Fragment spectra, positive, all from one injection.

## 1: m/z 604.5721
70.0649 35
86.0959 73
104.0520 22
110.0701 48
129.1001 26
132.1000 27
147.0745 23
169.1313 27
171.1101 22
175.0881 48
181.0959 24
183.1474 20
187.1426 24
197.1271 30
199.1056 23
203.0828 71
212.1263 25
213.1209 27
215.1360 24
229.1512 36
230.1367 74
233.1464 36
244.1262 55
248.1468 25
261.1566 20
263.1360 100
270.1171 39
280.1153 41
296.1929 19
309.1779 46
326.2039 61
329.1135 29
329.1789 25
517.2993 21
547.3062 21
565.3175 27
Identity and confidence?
Low-mass fragments fit 86.0959 C5H12N+, 70.0649 C4H8N+. RT 3.3 min.

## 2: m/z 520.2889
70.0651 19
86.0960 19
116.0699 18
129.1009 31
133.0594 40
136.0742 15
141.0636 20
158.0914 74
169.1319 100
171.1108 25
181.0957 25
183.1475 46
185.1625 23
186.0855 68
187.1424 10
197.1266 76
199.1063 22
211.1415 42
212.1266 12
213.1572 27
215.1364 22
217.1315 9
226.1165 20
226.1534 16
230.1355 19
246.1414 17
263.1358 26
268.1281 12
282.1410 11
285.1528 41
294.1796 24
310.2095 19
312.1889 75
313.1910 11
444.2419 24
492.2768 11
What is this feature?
Low-mass fragments fit 116.0699 C5H10NO2+, 86.0960 C5H12N+, 70.0651 C4H8N+. RT 3.4 min.

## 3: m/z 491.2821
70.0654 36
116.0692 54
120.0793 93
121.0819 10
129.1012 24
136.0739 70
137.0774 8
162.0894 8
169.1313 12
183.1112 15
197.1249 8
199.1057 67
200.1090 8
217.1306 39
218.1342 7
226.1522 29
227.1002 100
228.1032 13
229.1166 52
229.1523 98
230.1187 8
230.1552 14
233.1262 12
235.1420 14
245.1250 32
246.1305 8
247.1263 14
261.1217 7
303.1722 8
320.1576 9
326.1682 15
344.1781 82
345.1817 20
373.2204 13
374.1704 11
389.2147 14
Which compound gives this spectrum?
Low-mass fragments fit 70.0654 C4H8N+. RT 3.2 min.

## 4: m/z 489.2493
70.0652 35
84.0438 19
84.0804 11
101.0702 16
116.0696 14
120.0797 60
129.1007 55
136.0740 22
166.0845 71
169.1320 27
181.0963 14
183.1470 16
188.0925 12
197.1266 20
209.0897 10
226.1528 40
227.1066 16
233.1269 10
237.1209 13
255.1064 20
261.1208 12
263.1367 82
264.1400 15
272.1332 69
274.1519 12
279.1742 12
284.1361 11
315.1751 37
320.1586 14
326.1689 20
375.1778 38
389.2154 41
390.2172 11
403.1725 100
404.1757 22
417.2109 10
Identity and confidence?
Low-mass fragments fit 116.0696 C5H10NO2+, 101.0702 C4H9N2O+, 84.0804 C5H10N+, 70.0652 C4H8N+. RT 3.4 min.

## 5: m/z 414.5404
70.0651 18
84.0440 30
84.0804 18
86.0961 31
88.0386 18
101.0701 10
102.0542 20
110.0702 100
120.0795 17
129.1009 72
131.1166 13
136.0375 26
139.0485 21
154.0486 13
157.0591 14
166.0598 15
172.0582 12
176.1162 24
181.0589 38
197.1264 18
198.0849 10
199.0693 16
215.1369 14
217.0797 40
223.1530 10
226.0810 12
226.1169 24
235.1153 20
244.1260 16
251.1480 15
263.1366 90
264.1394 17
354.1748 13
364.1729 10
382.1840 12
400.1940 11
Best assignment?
Low-mass fragments fit 102.0542 C4H8NO2+, 101.0701 C4H9N2O+, 88.0386 C3H6NO2+, 86.0961 C5H12N+, 84.0804 C5H10N+, 70.0651 C4H8N+. RT 3.3 min.

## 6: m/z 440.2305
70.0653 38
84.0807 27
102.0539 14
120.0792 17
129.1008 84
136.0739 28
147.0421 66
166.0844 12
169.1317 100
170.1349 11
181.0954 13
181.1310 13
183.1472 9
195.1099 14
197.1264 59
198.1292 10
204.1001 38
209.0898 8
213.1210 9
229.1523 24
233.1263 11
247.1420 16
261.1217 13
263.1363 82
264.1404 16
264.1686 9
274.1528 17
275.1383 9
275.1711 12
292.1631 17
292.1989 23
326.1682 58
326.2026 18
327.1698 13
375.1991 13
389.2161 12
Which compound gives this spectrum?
Low-mass fragments fit 102.0539 C4H8NO2+, 84.0807 C5H10N+, 70.0653 C4H8N+. RT 3.3 min.

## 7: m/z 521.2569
70.0655 21 C4H8N+
84.0793 7
86.0964 8 C5H12N+
110.0702 60 C5H8N3+
119.0479 7
120.0797 35
127.0861 8 C6H11N2O+
129.1007 16
136.0741 100
137.0762 9
155.0794 33
156.0759 15 C6H10N3O2+
169.1322 9 C9H17N2O+
183.1473 24
207.1119 7 C11H15N2O2+
217.1313 56
218.1355 12
226.1527 8
233.1257 29 C8H17N4O4+
240.1673 9
245.1266 29
252.1074 10 C9H18NO7+
252.1317 17
253.0922 12
261.1214 27
263.1367 35
270.1175 77 C9H20NO8+
271.1205 10
317.6658 20
337.2216 32
365.2152 18 C17H33O8+ loss of C8H4N4
377.2256 7
405.2207 7 C18H33N2O8+ loss of C7H4N2
474.2795 12
480.2534 12
502.2719 21
What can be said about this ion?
Best ion formula, uncertain: C25H37N4O8+. This scan alone may not settle the call. RT 3.3 min.

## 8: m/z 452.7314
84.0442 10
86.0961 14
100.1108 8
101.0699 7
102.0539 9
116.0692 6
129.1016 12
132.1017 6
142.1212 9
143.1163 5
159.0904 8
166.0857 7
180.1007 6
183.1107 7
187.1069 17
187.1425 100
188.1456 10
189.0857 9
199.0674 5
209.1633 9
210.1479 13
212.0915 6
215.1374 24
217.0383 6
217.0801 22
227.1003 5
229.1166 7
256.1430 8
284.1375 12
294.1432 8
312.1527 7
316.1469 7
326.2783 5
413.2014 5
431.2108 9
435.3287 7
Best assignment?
Low-mass fragments fit 102.0539 C4H8NO2+, 101.0699 C4H9N2O+, 100.1108 C6H14N+, 86.0961 C5H12N+. RT 3.4 min.

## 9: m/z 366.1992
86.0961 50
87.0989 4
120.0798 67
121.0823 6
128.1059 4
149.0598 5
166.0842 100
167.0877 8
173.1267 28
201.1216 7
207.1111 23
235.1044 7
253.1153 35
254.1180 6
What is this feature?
Low-mass fragments fit 86.0961 C5H12N+. RT 3.2 min.

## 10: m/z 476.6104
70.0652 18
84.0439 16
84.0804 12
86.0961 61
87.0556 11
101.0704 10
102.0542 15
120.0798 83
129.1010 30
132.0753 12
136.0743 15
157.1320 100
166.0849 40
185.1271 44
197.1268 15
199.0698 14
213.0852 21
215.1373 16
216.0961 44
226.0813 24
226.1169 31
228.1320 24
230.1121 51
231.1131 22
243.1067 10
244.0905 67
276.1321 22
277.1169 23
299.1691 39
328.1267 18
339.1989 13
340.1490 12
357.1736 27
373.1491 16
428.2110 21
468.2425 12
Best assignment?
Low-mass fragments fit 102.0542 C4H8NO2+, 101.0704 C4H9N2O+, 87.0556 C3H7N2O+, 86.0961 C5H12N+, 84.0804 C5H10N+, 70.0652 C4H8N+. RT 3.4 min.

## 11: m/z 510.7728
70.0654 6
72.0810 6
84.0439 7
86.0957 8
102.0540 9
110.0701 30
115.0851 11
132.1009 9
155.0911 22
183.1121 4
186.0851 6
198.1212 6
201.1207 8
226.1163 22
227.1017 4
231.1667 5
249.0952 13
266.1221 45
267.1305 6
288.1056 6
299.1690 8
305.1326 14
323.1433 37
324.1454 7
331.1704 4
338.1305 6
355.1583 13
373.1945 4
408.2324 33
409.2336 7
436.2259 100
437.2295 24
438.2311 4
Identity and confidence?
Low-mass fragments fit 102.0540 C4H8NO2+, 86.0957 C5H12N+, 72.0810 C4H10N+, 70.0654 C4H8N+. RT 3.2 min.

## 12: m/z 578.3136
86.0956 4 C5H12N+
116.0692 9
120.0794 10
130.0482 4
136.0741 15
147.0747 28
173.1267 27
191.1163 12
201.1213 42
202.1243 5
219.1107 16
227.1005 7
235.1414 5 C8H19N4O4+
244.1267 100 C5H18N5O6+
245.1298 16
263.1357 4 C9H19N4O5+
279.1313 15 C9H19N4O6+
300.1891 19 C9H26N5O6+
357.2103 6
What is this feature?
Likely formula C28H43N5O8 ([M+H]+, ion C28H44N5O8+). RT 3.3 min.

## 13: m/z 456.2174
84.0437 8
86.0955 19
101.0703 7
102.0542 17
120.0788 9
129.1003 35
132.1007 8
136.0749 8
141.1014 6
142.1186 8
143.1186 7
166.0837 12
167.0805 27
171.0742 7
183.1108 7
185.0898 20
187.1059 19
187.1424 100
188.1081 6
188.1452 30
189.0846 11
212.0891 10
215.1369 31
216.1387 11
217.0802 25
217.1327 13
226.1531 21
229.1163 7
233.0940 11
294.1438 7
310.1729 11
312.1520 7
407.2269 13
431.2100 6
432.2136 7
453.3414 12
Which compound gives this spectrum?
Low-mass fragments fit 102.0542 C4H8NO2+, 101.0703 C4H9N2O+, 86.0955 C5H12N+. RT 3.3 min.

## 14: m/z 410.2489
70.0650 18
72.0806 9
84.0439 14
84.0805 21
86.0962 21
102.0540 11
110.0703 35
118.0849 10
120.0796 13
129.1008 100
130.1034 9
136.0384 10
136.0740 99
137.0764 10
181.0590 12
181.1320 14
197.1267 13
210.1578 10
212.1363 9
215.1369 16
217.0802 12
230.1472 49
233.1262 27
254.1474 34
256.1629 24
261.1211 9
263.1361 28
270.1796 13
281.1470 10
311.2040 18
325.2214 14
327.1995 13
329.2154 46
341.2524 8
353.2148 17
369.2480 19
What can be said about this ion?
Low-mass fragments fit 102.0540 C4H8NO2+, 86.0962 C5H12N+, 84.0805 C5H10N+, 72.0806 C4H10N+, 70.0650 C4H8N+. RT 3.3 min.

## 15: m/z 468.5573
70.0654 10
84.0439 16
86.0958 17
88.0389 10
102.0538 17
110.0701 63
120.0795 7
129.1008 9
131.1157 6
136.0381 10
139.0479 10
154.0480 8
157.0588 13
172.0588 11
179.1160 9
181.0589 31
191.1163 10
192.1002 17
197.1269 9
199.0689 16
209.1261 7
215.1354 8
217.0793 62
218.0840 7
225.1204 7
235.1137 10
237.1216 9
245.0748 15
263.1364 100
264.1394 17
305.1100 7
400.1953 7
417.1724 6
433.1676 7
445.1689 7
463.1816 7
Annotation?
Low-mass fragments fit 102.0538 C4H8NO2+, 88.0389 C3H6NO2+, 86.0958 C5H12N+, 70.0654 C4H8N+. RT 3.2 min.

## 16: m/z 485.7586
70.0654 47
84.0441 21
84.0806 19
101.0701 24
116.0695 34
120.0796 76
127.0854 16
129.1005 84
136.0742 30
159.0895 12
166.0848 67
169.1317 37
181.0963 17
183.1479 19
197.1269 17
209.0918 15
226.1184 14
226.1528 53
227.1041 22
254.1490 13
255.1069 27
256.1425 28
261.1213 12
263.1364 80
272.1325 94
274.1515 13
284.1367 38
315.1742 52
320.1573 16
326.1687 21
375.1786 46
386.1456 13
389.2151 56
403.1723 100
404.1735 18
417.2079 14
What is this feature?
Low-mass fragments fit 116.0695 C5H10NO2+, 101.0701 C4H9N2O+, 84.0806 C5H10N+, 70.0654 C4H8N+. RT 3.4 min.

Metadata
Source: Mus musculus
MS platform: impact
Run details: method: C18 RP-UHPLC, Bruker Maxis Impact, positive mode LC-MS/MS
